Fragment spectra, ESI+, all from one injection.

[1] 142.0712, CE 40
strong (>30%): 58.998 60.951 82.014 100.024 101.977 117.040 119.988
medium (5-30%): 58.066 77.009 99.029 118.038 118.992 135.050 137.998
Neutral losses: C3H6 to 100.024. RT = 5.8 min

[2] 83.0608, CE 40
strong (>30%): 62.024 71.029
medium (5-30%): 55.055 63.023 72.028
By mass alone: 55.055 C4H7+. The spectrum may be mixed. RT = 5.8 min

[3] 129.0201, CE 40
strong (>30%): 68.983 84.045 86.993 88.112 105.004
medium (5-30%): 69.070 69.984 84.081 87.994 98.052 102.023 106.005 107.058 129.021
Unassigned. The spectrum may be mixed. RT = 5.8 min

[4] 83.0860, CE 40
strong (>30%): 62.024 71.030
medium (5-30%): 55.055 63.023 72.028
By mass alone: 55.055 C4H7+. The spectrum may be mixed. RT = 5.8 min

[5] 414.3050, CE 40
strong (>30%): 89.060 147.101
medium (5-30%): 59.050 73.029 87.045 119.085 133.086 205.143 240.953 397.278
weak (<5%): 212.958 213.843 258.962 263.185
Likely formula C19H40O8 ([M+NH4]+, ion C19H44NO8+). (p = 0.82). RT = 5.8 min.
Peak formulas, by exact mass: 397.278: C19H41O8+ loss of NH3 | 205.143: C10H21O4+ | 147.101: C7H15O3+ | 133.086: C6H13O3+ | 119.085: C9H11+ | 89.060: C4H9O2+ | 87.045: C4H7O2+ | 73.029: C3H5O2+ | 59.050: C3H7O+

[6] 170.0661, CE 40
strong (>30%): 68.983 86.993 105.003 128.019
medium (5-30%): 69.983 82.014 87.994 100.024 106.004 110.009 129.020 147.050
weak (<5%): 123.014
Likely magnesium adduct ion: MgC6H12NO3+. (p = 0.86). RT = 5.8 min

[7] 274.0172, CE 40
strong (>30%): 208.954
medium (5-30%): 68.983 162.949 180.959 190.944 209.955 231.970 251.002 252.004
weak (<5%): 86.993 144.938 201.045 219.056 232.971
Reads as inorganic or metal-containing ion. (p = 0.80). RT = 5.8 min

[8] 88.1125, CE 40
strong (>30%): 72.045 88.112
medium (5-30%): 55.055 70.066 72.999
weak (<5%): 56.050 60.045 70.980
Unknown. RT = 5.8 min

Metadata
Organism or sample type: Homo sapiens
Instrument: Thermo Orbitrap Exploris 120
Material: whole blood
Method: positive ion mode, C18
This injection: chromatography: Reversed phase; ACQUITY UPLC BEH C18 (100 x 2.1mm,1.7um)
Study: Metabolomics characterization of blood samples from patients with maple syrup urine disease (MSUD) in comparison to healthy controls
Accession: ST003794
